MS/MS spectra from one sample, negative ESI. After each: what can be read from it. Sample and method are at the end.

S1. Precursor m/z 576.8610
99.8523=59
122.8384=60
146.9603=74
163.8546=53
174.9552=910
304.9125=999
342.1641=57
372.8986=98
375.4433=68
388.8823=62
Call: Reads as inorganic or metal-containing ion. Eluted at 634 s. Collision energy 35.

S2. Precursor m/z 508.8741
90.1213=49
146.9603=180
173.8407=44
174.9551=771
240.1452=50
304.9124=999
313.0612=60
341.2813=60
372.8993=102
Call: Reads as inorganic or metal-containing ion. Eluted at 634 s. Collision energy 35.

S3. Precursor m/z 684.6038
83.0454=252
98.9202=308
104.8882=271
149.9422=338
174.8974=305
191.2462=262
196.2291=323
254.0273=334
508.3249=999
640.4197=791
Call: Tentative composition C42H83ClNO3-. This ion alone may not settle the call. Much of the strong signal is not assigned to this ion. Eluted at 636 s. Collision energy 35.

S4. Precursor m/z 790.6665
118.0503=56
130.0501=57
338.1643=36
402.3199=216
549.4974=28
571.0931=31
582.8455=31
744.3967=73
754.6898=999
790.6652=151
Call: Neutral losses: HCl to 754.6898. No formula scored well. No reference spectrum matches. Eluted at 633 s. Collision energy 35.

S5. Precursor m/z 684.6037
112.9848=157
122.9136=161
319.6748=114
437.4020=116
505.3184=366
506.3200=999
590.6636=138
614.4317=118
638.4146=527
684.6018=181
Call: Tentative composition C42H83ClNO3-. This ion alone may not settle the call. Much of the strong signal is not assigned to this ion. Eluted at 634 s. Collision energy 35.

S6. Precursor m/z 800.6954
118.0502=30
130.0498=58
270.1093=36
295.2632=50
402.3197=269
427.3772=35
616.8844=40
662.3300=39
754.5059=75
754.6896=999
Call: Tentative composition C47H94NO8-. Class: Sphingolipids. Eluted at 635 s. Collision energy 35.
Peak formulas, by exact mass: 754.6896 C46H92NO6- loss of CH2O2 | 402.3197 C22H44NO5- | 295.2632 C19H35O2- | 130.0498 C5H8NO3-

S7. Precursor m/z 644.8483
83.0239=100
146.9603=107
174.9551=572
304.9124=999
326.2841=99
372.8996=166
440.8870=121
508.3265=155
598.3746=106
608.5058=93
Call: Reads as inorganic or metal-containing ion. Eluted at 634 s. Collision energy 35.

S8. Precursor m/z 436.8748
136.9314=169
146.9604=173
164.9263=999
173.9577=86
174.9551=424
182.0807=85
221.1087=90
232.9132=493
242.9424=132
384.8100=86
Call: Reads as inorganic or metal-containing ion. Eluted at 636 s. Collision energy 35.

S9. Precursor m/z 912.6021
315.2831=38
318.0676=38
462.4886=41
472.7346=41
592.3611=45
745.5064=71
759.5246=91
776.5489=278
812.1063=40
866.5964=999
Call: Tentative composition C49H87NO12P-. This ion alone may not settle the call. Eluted at 635 s. Collision energy 35.

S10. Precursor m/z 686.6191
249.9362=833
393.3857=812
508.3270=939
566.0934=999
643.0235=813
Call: Tentative composition C42H85ClNO3-. This ion alone may not settle the call. Much of the strong signal is not assigned to this ion. Eluted at 637 s. Collision energy 35.

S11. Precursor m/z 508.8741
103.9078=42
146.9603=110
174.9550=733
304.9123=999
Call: Reads as inorganic or metal-containing ion. Eluted at 637 s. Collision energy 35.

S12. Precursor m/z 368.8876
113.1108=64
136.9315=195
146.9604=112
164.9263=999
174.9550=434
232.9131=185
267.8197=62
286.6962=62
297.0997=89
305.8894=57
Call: Reads as inorganic or metal-containing ion. The spectrum may be mixed. Eluted at 633 s. Collision energy 35.

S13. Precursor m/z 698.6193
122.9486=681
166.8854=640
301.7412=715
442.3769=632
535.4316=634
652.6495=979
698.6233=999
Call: Reads as inorganic or metal-containing ion. Eluted at 635 s. Collision energy 35.

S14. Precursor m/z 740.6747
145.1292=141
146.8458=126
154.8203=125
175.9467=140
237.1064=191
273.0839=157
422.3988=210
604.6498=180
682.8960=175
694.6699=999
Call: Tentative composition C45H90NO6-. Eluted at 635 s. Collision energy 35.
Peak formulas, by exact mass: 694.6699 C44H88NO4- loss of CH2O2 | 422.3988 C27H52NO2-

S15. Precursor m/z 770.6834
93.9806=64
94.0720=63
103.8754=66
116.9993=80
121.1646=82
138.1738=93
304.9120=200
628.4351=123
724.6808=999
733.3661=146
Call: Tentative composition C46H92NO7-. Eluted at 636 s. Collision energy 35.
Peak formulas, by exact mass: 724.6808 C45H90NO5- loss of CH2O2

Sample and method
Source: Homo sapiens
Instrument: Obitrap ID-X Tribrid
Sample metadata: time: 834 days post-mortem; material: tibial bone; method: HILIC, negative ESI, metabolomics; decomposition stage: Skeletonised; clinical group: deceased body donor
Dataset: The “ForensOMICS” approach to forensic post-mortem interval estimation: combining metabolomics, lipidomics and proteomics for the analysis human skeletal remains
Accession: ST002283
